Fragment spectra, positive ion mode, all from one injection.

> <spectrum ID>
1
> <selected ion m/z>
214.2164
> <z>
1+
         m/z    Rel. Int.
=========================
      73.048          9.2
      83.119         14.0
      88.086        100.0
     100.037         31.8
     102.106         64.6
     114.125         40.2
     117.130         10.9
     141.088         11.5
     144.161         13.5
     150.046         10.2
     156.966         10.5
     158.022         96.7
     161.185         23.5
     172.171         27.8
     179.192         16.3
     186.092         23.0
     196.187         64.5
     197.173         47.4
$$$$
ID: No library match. No confident formula. Losses from the precursor: C3H6 to 172.171. tR 15.8 min.

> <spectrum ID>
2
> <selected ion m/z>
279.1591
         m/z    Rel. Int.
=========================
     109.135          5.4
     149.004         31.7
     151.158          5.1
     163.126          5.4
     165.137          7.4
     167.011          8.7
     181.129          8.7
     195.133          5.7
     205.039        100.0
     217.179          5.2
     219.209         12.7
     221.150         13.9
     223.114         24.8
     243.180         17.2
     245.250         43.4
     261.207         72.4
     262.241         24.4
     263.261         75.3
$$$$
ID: The ion is C16H23O4+. This scan alone may not settle the call. Some main peaks are unassigned, so the spectrum may be mixed. tR 16.8 min.

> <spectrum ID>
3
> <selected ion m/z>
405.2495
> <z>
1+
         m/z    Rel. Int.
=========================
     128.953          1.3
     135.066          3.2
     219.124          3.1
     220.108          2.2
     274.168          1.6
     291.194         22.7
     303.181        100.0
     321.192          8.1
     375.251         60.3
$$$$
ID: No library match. Formula candidates: C21H33N4O4+ (97% of fragment height). tR 16.1 min.

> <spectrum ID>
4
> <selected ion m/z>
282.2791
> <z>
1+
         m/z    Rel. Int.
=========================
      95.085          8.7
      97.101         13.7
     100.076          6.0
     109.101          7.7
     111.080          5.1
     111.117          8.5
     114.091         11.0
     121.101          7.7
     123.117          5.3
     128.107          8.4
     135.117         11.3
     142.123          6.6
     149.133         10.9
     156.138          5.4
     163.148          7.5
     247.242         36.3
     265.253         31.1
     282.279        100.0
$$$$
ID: A weak lead: FA 18:1 amide, C18H35NO, [M+H]+. tR 16.2 min.
Peak formulas, by exact mass: 282.279 C18H36NO+ precursor | 265.253 C18H33O+ | 247.242 C18H31+ | 156.138 C9H18NO+ | 149.133 C11H17+ | 142.123 C8H16NO+ | 135.117 C10H15+ | 128.107 C7H14NO+ | 123.117 C9H15+ | 121.101 C9H13+ | 114.091 C6H12NO+ | 111.117 C8H15+ | 111.080 C7H11O+ | 109.101 C8H13+ | 100.076 C5H10NO+ | 97.101 C7H13+ | 95.085 C7H11+

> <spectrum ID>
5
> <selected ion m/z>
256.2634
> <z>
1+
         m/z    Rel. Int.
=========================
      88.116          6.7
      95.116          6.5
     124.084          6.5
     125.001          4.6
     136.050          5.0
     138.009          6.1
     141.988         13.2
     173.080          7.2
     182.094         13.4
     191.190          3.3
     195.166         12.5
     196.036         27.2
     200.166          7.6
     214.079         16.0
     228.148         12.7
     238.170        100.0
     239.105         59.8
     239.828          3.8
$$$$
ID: Best ion formula, uncertain: C16H34NO+. tR 16.7 min.

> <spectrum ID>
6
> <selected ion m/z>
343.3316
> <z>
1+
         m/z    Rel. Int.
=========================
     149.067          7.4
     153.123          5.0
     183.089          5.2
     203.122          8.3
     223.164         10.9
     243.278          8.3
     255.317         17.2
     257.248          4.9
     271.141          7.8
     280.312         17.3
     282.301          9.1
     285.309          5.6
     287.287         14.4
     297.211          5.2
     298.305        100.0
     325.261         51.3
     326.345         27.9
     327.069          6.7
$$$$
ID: Best ion formula, uncertain: C20H43N2O2+. This scan alone may not settle the call. Some main peaks are unassigned, so the spectrum may be mixed. tR 16.4 min.

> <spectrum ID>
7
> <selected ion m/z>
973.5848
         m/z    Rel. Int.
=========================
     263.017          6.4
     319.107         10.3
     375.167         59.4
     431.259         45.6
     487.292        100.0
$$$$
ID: Best ion formula, uncertain: C58H87O8P2+. This scan alone may not settle the call. tR 15.6 min.

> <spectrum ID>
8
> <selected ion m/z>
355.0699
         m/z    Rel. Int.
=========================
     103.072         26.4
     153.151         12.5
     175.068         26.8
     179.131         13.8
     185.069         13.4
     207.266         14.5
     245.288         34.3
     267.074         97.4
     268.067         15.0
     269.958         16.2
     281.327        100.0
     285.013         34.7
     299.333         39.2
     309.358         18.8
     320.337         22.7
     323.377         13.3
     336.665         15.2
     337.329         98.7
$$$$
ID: Reads as siloxane background ion. This scan alone may not settle the call. tR 16.6 min.

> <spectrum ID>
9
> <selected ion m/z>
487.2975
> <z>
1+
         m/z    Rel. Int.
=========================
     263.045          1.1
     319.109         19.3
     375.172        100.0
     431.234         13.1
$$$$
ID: [M+H]+ of C29H43O4P; best candidate, uncertain: CC(C)(C)c1cc2c(c(C(C)(C)C)c1)OP(=O)(O)Oc1c(cc(C(C)(C)C)cc1C(C)(C)C)C2. tR 16.0 min.
Possible structures for C29H43O4P [M+H]+ (probability): CC(C)(C)c1cc2c(c(C(C)(C)C)c1)OP(=O)(O)Oc1c(cc(C(C)(C)C)cc1C(C)(C)C)C2 (54%) | CC(C)(C)c1ccc2c(C(C)(C)C)c1Cc1c(C(C)(C)C)ccc(c1C(C)(C)C)OP(=O)(O)O2 (4%) | COP1(=O)Oc2c(cc(C(C)(C)C)cc2C(C)(C)C)-c2cc(C(C)(C)C)cc(C(C)(C)C)c2O1 (4%) | CC(C)(C)c1cc2c(c(C(C)(C)C)c1)Cc1c(cc(C(C)(C)C)cc1C(C)(C)C)OP(=O)(O)O2 (4%) | not listed (34%)
Peak formulas, by exact mass: 431.234 C25H36O4P+ | 375.172 C21H28O4P+ | 319.109 C17H20O4P+

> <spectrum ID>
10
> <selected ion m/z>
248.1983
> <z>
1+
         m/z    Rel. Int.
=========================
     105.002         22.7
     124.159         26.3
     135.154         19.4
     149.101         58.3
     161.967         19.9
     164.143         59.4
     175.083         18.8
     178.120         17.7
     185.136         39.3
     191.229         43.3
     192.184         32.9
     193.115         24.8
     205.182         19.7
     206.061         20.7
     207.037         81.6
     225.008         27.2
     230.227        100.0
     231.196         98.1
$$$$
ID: The ion is C14H27NNaO+. Another ion of the same compound would help confirm this. tR 15.7 min.

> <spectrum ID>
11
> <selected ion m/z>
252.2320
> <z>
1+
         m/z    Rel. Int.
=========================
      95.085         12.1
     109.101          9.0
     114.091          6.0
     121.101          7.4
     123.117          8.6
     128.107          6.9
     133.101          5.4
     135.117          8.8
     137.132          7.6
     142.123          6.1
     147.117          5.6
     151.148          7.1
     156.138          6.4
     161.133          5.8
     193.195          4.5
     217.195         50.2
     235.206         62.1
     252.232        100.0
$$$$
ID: Likely formula C16H29NO ([M+H]+, ion C16H30NO+). Class: Fatty Acyls. tR 16.4 min.
Peak formulas, by exact mass: 252.232 C16H30NO+ precursor | 235.206 C16H27O+ | 217.195 C16H25+ | 193.195 C14H25+ | 156.138 C9H18NO+ | 151.148 C11H19+ | 142.123 C8H16NO+ | 137.132 C10H17+ | 135.117 C10H15+ | 133.101 C10H13+ | 128.107 C7H14NO+ | 123.117 C9H15+ | 121.101 C9H13+ | 114.091 C6H12NO+ | 109.101 C8H13+ | 95.085 C7H11+

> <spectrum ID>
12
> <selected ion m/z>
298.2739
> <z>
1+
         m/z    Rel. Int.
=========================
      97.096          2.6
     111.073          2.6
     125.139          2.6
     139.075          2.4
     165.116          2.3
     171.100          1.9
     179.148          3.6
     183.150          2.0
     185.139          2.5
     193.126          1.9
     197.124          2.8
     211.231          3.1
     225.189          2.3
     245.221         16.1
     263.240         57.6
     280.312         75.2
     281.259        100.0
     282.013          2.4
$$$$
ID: Best ion formula, uncertain: C18H36NO2+. Some main peaks are unassigned, so the spectrum may be mixed. tR 16.2 min.

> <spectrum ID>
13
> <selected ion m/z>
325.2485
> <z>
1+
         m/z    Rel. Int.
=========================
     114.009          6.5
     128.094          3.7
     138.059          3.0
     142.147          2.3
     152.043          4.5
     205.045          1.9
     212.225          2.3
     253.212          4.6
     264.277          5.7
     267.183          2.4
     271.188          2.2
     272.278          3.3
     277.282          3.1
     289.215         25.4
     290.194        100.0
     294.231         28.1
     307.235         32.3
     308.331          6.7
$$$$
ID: Best ion formula, uncertain: C18H33N2O3+. This scan alone may not settle the call. Some main peaks are unassigned, so the spectrum may be mixed. tR 15.5 min.

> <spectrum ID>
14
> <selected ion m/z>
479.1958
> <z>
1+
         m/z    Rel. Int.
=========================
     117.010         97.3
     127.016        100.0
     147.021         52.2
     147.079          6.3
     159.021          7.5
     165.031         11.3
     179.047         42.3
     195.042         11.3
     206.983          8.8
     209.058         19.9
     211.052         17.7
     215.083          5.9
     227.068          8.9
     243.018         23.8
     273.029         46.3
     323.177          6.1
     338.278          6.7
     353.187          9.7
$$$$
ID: Likely formula C21H36O8P2 ([M+H]+, ion C21H37O8P2+). tR 16.2 min.
Possible structures for C21H36O8P2 [M+H]+ (probability): COP(=O)(OC)OCC1(CO)COP(Oc2ccc(C(C)(C)C)cc2C(C)(C)C)OC1 (in silico) (13%) | not listed (87%)
Peak formulas, by exact mass: 353.187 C19H30O4P+ | 323.177 C18H28O3P+ | 273.029 C7H15O7P2+ | 243.018 C6H13O6P2+ | 215.083 C10H16O3P+ | 211.052 C10H12O3P+ | 209.058 C7H14O5P+ | 195.042 C6H12O5P+ | 179.047 C6H12O4P+ | 165.031 C5H10O4P+ | 159.021 C6H8O3P+ | 147.079 C10H11O+ | 147.021 C5H8O3P+ | 127.016 C2H8O4P+

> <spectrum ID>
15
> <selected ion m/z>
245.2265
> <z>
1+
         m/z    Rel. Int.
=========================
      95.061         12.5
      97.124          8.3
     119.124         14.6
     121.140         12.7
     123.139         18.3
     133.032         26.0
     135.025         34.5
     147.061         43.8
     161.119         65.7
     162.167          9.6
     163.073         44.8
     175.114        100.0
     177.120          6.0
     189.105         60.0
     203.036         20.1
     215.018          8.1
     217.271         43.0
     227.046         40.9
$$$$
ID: Best ion formula, uncertain: C18H29+. This scan alone may not settle the call. Some main peaks are unassigned, so the spectrum may be mixed. tR 16.8 min.

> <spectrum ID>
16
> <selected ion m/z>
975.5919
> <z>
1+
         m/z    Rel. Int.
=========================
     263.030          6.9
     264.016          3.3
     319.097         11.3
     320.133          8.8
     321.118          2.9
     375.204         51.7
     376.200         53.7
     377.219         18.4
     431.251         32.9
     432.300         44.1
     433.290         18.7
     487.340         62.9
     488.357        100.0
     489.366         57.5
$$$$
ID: Best ion formula, uncertain: C58H87O8P2+. What was isolated is the M+2 isotope of that ion. tR 15.7 min.

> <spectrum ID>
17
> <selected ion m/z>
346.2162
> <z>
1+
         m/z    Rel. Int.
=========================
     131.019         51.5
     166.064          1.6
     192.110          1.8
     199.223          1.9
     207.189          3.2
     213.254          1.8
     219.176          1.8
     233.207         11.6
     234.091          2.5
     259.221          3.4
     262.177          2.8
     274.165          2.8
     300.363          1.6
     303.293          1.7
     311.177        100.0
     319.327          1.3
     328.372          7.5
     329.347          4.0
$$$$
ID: Best ion formula, uncertain: C24H28NO+. This scan alone may not settle the call. tR 16.5 min.

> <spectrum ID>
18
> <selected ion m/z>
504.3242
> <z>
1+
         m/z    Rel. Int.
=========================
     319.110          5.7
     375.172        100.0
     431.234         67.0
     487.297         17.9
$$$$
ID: Best ion formula, uncertain: C29H47NO4P+. tR 15.9 min.
Possible structures for C29H43O4P [M+NH4]+ (probability): CC(C)(C)c1cc2c(c(C(C)(C)C)c1)OP(=O)(O)Oc1c(cc(C(C)(C)C)cc1C(C)(C)C)C2 (47%) | not listed (53%)
Peak formulas, by exact mass: 487.297 C29H44O4P+ | 431.234 C25H36O4P+ | 375.172 C21H28O4P+ | 319.110 C17H20O4P+

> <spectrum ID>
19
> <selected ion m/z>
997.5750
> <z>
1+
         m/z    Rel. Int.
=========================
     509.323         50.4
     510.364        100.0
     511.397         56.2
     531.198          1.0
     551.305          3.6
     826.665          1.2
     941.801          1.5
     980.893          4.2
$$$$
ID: Best ion formula, uncertain: C52H87N2O12S2+. What was isolated is the M+2 isotope of that ion. tR 15.8 min.

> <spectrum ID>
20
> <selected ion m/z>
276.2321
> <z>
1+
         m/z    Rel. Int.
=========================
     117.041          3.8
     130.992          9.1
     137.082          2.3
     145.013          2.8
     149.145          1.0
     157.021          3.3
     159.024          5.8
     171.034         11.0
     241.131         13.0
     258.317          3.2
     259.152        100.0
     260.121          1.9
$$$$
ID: The ion is C18H30NO+. This scan alone may not settle the call. Some main peaks are unassigned, so the spectrum may be mixed. tR 16.6 min.

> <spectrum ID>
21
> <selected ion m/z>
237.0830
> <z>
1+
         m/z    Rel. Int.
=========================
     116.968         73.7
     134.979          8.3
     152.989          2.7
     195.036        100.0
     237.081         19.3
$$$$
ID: Likely calcium adduct ion: CaC8H21O3S+. tR 16.1 min.

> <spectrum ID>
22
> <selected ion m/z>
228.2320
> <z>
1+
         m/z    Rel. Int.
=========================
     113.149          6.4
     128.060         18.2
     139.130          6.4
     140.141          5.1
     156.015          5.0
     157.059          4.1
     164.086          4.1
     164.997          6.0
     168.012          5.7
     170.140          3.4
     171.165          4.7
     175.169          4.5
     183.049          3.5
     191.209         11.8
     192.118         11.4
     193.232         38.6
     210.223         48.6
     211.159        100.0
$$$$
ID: Best ion formula, uncertain: C14H30NO+. Some main peaks are unassigned, so the spectrum may be mixed. tR 16.2 min.

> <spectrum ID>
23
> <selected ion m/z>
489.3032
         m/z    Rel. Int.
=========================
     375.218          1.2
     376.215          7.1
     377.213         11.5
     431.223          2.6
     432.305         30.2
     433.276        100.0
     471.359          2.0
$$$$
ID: Best ion formula, uncertain: C29H44O4P+. What was isolated is the M+2 isotope of that ion. tR 15.5 min.

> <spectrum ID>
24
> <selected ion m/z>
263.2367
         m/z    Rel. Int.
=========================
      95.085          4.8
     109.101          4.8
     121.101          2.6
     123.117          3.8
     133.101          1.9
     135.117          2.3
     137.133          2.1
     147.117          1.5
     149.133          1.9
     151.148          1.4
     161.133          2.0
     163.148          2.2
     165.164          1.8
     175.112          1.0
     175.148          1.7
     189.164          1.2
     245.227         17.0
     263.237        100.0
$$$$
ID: Likely the lipid FA 18:2 (C18H32O2, [M+H-H2O]+). tR 16.3 min.
Peak formulas, by exact mass: 263.237 C18H31O+ precursor | 245.227 C18H29+ | 189.164 C14H21+ | 175.148 C13H19+ | 165.164 C12H21+ | 163.148 C12H19+ | 161.133 C12H17+ | 151.148 C11H19+ | 149.133 C11H17+ | 147.117 C11H15+ | 137.133 C10H17+ | 135.117 C10H15+ | 133.101 C10H13+ | 123.117 C9H15+ | 121.101 C9H13+ | 109.101 C8H13+ | 95.085 C7H11+

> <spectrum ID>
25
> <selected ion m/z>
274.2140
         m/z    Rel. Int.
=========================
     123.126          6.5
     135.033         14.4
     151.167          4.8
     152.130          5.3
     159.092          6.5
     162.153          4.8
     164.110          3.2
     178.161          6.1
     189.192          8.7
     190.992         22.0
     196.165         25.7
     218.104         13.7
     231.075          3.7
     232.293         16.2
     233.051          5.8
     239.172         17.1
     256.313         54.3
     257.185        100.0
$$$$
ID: The ion is C16H29NNaO+. Another ion of the same compound would help confirm this. tR 16.7 min.

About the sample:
Source: Homo sapiens
Instrument: LTQ Orbitrap Velos
Sample metadata: time: 7 hours; method: lipidomics, positive mode; material: Calu-3 2B4 cells; treatment: MERS-CoV expressing RFP infection
Project: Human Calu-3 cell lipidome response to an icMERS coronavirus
